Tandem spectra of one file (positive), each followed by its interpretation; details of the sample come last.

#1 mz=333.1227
70.0655 (5, C4H8N+), 72.0809 (2), 84.0809 (9), 86.0965 (2), 107.0493 (1, C7H7O+), 123.0439 (4, C7H7O2+), 123.0800 (1, C8H11O+), 125.0957 (1), 130.0859 (1), 133.0649 (8, C9H9O+), 149.0596 (8, C9H9O2+), 288.0875 (1), 289.0959 (1, C18H13N2O2+ loss of C2H4O), 314.1618 (9), 315.1656 (2), 317.0918 (15, C19H13N2O3+ loss of CH4), 318.0968 (5), 333.1230 (100, C20H17N2O3+ precursor)
Assignment: Ion C20H17N2O3+, likely [M+H]+ of C20H16N2O3; structure open. Retention time: 176 s.

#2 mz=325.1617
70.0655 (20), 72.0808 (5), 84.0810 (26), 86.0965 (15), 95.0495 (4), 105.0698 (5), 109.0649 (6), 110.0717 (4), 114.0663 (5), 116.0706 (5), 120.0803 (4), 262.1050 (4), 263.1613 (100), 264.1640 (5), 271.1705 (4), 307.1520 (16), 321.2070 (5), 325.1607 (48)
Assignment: Neutral losses: H2O to 307.1520. Low-mass fragments fit 109.0649 C7H9O+, 86.0965 C5H12N+, 84.0810 C5H10N+, 70.0655 C4H8N+. Possible markers: 84.0810 (lysine or pipecolate immonium), 70.0655 (proline immonium). Ranked ion formulas (unconfirmed): C12H25N2O8+ 0.09. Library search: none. Retention time: 178 s.

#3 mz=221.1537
69.0702 (30, C5H9+), 73.0649 (35, C4H9O+), 90.9766 (45), 93.0701 (8, C7H9+), 95.0852 (7, C7H11+), 97.0646 (15, C6H9O+), 105.0699 (15, C8H9+), 115.0753 (44, C6H11O2+), 119.0854 (88, C9H11+), 123.0804 (21, C8H11O+ loss of C6H10O), 133.1017 (7, C10H13+ loss of C4H8O2), 159.1167 (100, C12H15+ loss of C2H6O2), 161.1325 (40, C12H17+ loss of C2H4O2), 162.0553 (16), 174.9850 (17), 175.1484 (7, C13H19+ loss of CH2O2), 203.1429 (9, C14H19O+ loss of H2O), 221.1540 (8, C14H21O2+ precursor)
Assignment: Ion C14H21O2+, likely [M+H]+ of C14H20O2; structure open. Retention time: 179 s.

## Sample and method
Organism or sample type: Mus musculus
Acquired on: Q Exactive
Preparation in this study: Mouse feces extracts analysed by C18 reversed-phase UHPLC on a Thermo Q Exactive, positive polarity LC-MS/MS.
Sample: material: feces; genotype: wild type; medium: normal chow diet
Data set: SEED - Fpr1
Repository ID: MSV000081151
